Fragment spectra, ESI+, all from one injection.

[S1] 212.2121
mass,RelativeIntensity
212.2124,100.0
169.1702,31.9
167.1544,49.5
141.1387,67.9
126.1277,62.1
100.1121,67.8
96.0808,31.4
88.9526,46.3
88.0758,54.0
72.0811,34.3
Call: Ion C12H26N3+, likely [M+H]+ of C12H25N3; structure open. Estimated probability 0.85. RT 4.7 min.
Assigned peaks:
212.2124 precursor
169.1702 C10H21N2+
167.1544 C10H19N2+
141.1387 C8H17N2+
126.1277 C8H16N+
100.1121 C6H14N+
96.0808 C6H10N+
72.0811 C4H10N+

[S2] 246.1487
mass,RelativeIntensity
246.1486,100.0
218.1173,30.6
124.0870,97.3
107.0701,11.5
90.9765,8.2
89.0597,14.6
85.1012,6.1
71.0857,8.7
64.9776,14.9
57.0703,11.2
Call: Mass differences fit C2H4 to 218.1173. Fragments with one fitting formula: 124.0870 C6H10N3+, 89.0597 C4H9O2+, 85.1012 C6H13+, 71.0857 C5H11+, 57.0703 C4H9+. Possible markers: 89.0597 (polyethylene glycol unit). No formula scored well. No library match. RT 5.4 min.

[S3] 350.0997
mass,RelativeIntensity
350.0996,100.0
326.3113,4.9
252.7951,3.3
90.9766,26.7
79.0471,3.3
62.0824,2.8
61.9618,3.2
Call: Composition C18H17NNaO5+; not identified further. Another ion of the same compound would help confirm this. RT 3.9 min.

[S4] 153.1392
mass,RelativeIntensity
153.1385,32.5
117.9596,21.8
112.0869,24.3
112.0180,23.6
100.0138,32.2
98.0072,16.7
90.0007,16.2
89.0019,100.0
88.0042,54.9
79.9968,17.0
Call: Tentative composition C9H17N2+. This scan alone may not settle the call. Much of the strong signal is not assigned to this ion. RT 8.3 min.

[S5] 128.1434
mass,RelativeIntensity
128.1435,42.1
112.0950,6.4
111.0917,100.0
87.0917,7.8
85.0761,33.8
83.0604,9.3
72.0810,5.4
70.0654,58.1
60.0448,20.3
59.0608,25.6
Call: Ion C8H18N+, likely [M+H]+ of C8H17N; structure open. Much of the strong signal is not assigned to this ion. RT 8.3 min.

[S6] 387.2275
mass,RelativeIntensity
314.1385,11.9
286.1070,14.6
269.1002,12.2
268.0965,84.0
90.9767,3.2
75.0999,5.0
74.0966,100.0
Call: Ion C22H31N2O4+, likely [M+H]+ of C22H30N2O4; structure open. Estimated probability 0.90. RT 4.7 min.
Assigned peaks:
314.1385 C18H20NO4+
286.1070 C16H16NO4+
74.0966 C4H12N+

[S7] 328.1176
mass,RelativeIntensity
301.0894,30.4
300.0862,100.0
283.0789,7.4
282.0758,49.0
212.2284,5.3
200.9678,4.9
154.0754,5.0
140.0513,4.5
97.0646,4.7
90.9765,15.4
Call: Mass differences fit C2H4 to 300.0862, C2H6O to 282.0758. No formula scored well. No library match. RT 3.9 min.

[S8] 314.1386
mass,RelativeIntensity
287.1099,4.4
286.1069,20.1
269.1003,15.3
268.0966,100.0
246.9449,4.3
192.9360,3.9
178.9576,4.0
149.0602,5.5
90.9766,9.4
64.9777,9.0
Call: [M+H]+ of C18H19NO4, probably Coumarin 314, CCOC(=O)c1cc2cc3c4c(c2oc1=O)CCCN4CCC3. This scan alone may not settle the call. Estimated probability 0.89. RT 4.9 min.
Chance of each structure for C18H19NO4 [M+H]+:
Coumarin 314, CCOC(=O)c1cc2cc3c4c(c2oc1=O)CCCN4CCC3 0.89
not listed 0.11
Assigned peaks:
286.1069 C16H16NO4+
268.0966 C16H14NO3+
149.0602 C9H9O2+

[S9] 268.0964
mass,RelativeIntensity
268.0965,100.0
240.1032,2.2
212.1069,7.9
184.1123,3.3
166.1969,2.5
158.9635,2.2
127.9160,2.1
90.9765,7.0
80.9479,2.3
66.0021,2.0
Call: Composition C16H14NO3+; not identified further. RT 4.4 min.

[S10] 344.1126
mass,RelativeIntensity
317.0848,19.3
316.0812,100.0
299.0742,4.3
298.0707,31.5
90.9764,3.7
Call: Ion C18H18NO6+, likely [M+H]+ of C18H17NO6; structure open. Estimated probability 0.75. RT 3.5 min.
Assigned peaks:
316.0812 C16H14NO6+
298.0707 C16H12NO5+

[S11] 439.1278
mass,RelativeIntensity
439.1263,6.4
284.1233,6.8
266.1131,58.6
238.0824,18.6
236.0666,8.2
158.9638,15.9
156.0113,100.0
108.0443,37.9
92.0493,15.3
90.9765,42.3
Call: Fragments with one fitting formula: 108.0443 C6H6NO+, 92.0493 C6H6N+. No formula scored well. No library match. RT 4.0 min.

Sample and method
Acquired on: Q Exactive
Preparation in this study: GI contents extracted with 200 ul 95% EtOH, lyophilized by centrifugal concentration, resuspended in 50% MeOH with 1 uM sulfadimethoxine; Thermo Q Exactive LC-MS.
This injection: run type: pooled QC
Study: Mice GI lumen contents
MassIVE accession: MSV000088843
